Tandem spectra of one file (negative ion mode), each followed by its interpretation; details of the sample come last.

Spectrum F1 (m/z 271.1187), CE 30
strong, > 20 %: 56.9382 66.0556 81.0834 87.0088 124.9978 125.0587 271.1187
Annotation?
Composition C13H19O6-; not identified further. A better scan would help confirm this. RT = 1618 s

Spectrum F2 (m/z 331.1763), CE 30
strong, > 20 %: 59.0139 [C2H3O2-] | weak, ≤ 20 %: 66.9476 73.0898 97.0658 [C6H9O-] 107.9663 271.1196 [C13H19O6- loss of C3H8O]
What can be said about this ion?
Composition C16H27O7-; not identified further. A better scan would help confirm this. The spectrum may be mixed. RT = 1619 s

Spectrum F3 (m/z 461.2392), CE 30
strong, > 20 %: 59.0138 [C2H3O2-] 87.8630 97.0663 [C6H9O-] 372.1262 400.4480
Identity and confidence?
Best ion formula, uncertain: C22H37O10-. The spectrum may be mixed. RT = 1618 s

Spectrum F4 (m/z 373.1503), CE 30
strong, > 20 %: 57.0341 [C3H5O-] 59.0139 [C2H3O2-] 86.9146 99.0442 113.0607 [C6H9O2-] 159.8021 179.2104 254.2786
Which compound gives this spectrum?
Best ion formula, uncertain: C17H25O9-. A better scan would help confirm this. The spectrum may be mixed. RT = 1618 s

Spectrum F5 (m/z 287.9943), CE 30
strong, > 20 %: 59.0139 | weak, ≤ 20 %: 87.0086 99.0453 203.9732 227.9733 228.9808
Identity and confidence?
Losses from the precursor: C2H4O2 to 227.9733. Candidate ion formulas, none certain: C6H11NO8PS-, score 0.63. If right, neutral C6H12NO8PS, [M-H]-. Under C6H11NO8PS-: main product ions: 227.9733 C4H7NO6PS-, 203.9732 C2H7NO6PS-, 59.0139 C2H3O2-. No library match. RT = 1618 s

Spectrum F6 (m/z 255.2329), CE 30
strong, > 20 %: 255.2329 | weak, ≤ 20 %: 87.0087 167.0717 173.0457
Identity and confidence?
Composition C16H31O2-; not identified further. A better scan would help confirm this. RT = 1617 s

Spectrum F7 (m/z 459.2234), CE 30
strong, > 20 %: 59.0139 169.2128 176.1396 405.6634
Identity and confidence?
Best ion formula, uncertain: C22H35O10-. Another ion of the same compound would help confirm this. Much of the strong signal is not assigned to this ion. The spectrum may be mixed. RT = 1617 s

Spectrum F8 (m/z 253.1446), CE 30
strong, > 20 %: 140.0893 156.9927 171.1027 [C9H15O3- loss of C5H6O] 209.1555 [C13H21O2- loss of CO2]
Annotation?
Likely formula C14H22O4 ([M-H]-, ion C14H21O4-). The spectrum may be mixed. RT = 1619 s.
Possible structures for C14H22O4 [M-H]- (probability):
  C=C1C(=O)OC(CCCCCCCC)C1C(=O)O: 26%
  4-methyl-2-octyl-5-oxo-2H-furan-3-carboxylic acid, CCCCCCCCC1OC(=O)C(C)=C1C(=O)O: 5%
  something else: 69%

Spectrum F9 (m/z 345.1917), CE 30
strong, > 20 %: 59.0140 [C2H3O2-] 87.0087 [C3H3O3-] | weak, ≤ 20 %: 205.9929
Best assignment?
Best ion formula, uncertain: C17H29O7-. The spectrum may be mixed. RT = 1616 s

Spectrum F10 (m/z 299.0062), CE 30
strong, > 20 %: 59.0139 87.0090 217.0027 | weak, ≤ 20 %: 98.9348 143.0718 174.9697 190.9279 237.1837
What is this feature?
Candidate ion formulas, none certain: C9H4FN4O7-, score 0.12. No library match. The spectrum may be mixed. RT = 1618 s

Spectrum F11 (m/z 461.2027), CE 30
strong, > 20 %: 59.0140 [C2H3O2-] 113.0613 [C6H9O2-] 159.0679 349.8960
What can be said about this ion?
Best ion formula, uncertain: C21H33O11-. A better scan would help confirm this. The spectrum may be mixed. RT = 1617 s

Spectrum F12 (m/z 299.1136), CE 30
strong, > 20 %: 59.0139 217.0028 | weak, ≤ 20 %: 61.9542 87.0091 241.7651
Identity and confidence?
Best ion formula, uncertain: C14H19O7-. Another ion of the same compound would help confirm this. Much of the strong signal is not assigned to this ion. The spectrum may be mixed. RT = 1618 s

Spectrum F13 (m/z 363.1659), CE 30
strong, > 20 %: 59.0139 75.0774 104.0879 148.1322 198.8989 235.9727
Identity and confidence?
Best ion formula, uncertain: C16H27O9-. A better scan would help confirm this. Much of the strong signal is not assigned to this ion. RT = 1619 s

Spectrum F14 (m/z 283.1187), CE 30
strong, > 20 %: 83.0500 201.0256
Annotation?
Best ion formula, uncertain: C14H19O6-. Another ion of the same compound would help confirm this. The spectrum may be mixed. RT = 1617 s

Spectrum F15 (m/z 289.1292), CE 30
strong, > 20 %: 59.0137 [C2H3O2-] 63.0676 73.8828 97.0658 [C6H9O-] 142.1545 | weak, ≤ 20 %: 232.8414 246.8810
Annotation?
Best ion formula, uncertain: C13H21O7-. RT = 1617 s

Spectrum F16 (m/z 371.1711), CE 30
strong, > 20 %: 59.0139 [C2H3O2-] 68.0946 87.0090 [C3H3O3-] 91.0684 109.9037
Which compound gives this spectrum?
Composition C18H27O8-; not identified further. A better scan would help confirm this. The spectrum may be mixed. RT = 1619 s

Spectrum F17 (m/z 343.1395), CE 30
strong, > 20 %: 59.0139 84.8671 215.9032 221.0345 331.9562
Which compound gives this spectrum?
Best ion formula, uncertain: C16H23O8-. A better scan would help confirm this. Much of the strong signal is not assigned to this ion. The spectrum may be mixed. RT = 1619 s

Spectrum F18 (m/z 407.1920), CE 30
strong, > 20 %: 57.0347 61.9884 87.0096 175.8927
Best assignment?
Composition C18H31O10-; not identified further. Much of the strong signal is not assigned to this ion. RT = 1616 s

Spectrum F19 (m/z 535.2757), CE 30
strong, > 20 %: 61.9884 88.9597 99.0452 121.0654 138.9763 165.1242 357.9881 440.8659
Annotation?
Best ion formula, uncertain: C25H43O12-. Another ion of the same compound would help confirm this. Much of the strong signal is not assigned to this ion. RT = 1618 s

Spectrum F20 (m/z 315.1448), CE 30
strong, > 20 %: 59.0139 [C2H3O2-] | weak, ≤ 20 %: 52.0482 82.0668 87.0089 [C3H3O3-] 164.1362
Identity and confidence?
Best ion formula, uncertain: C15H23O7-. A better scan would help confirm this. RT = 1617 s

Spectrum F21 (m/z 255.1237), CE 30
strong, > 20 %: 92.9769 173.0459 [C7H9O5- loss of C6H10] 255.1229 [precursor]
Annotation?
Best ion formula, uncertain: C13H19O5-. A better scan would help confirm this. The spectrum may be mixed. RT = 1618 s

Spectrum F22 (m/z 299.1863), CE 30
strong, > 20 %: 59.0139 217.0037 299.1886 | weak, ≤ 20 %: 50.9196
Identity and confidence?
Best ion formula, uncertain: C16H27O5-. Another ion of the same compound would help confirm this. Much of the strong signal is not assigned to this ion. The spectrum may be mixed. RT = 1617 s

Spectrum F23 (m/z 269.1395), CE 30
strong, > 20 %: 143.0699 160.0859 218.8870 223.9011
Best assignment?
Composition C14H21O5-; not identified further. A better scan would help confirm this. The spectrum may be mixed. RT = 1619 s

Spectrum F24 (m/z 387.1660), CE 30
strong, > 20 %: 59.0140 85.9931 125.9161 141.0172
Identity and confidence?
Composition C18H27O9-; not identified further. A better scan would help confirm this. Much of the strong signal is not assigned to this ion. The spectrum may be mixed. RT = 1619 s

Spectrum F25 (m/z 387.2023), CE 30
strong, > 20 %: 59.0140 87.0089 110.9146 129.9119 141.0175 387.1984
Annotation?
Best ion formula, uncertain: C19H31O8-. A better scan would help confirm this. Much of the strong signal is not assigned to this ion. The spectrum may be mixed. RT = 1616 s

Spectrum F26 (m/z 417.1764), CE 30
strong, > 20 %: 59.0139 [C2H3O2-] | weak, ≤ 20 %: 60.9420 87.0783 117.9752 278.8732
What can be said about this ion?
Best ion formula, uncertain: C19H29O10-. The spectrum may be mixed. RT = 1617 s

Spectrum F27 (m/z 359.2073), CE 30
strong, > 20 %: 59.0138 [C2H3O2-] | weak, ≤ 20 %: 79.9909 [C4O2-•] 87.0091 [C3H3O3-] 146.0323
Best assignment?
Best ion formula, uncertain: C18H31O7-. The spectrum may be mixed. RT = 1617 s

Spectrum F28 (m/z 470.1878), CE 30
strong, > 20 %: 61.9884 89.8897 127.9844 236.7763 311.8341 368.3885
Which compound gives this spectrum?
Candidate ion formulas, none certain: C19H36NO8S2-, score 0.21. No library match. RT = 1617 s

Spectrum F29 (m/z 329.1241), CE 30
strong, > 20 %: 59.0139 [C2H3O2-] 73.0296 [C3H5O2-] 87.0091 [C3H3O3-] 106.1387 284.3429
What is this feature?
Best ion formula, uncertain: C15H21O8-. The spectrum may be mixed. RT = 1616 s

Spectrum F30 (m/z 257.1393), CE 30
strong, > 20 %: 83.9712 87.0090 [C3H3O3-] 97.0662 [C6H9O-] 100.9164 137.0610 [C8H9O2-] 139.0766 [C8H11O2-] 153.0915 [C9H13O2-] 252.0424 257.1393 [precursor]
What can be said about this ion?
Best ion formula, uncertain: C13H21O5-. The spectrum may be mixed. RT = 1617 s.
Possible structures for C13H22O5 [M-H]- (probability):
  diethyl 2-(2-methylpropyl)-3-oxopentanedioate, CCOC(=O)CC(=O)C(CC(C)C)C(=O)OCC: 8%
  CC1=CC(=O)CC(C)(C)C1(O)C(O)C(O)C(C)O: 4%
  7-methyl-4-oxo-6-propan-2-yloxycarbonyloctanoic acid, CC(C)OC(=O)C(CC(=O)CCC(=O)O)C(C)C: 3%
  something else: 85%

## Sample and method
Source: Caenorhabditis elegans
Mass spectrometer: Thermo Orbitrap ID-X Tribrid
Sample: material: whole worms (day 1 adults); method: negative mode lipidomics, C18; time: day 1 adult; genotype: osm-8(dr170) mutant; medium: NGM plates with OP50, 51 mM NaCl; chromatography: Reversed phase; Thermo Accucore Vanquish C18+ UHPLC (100 x 2.1mm, 1.5um)
Title: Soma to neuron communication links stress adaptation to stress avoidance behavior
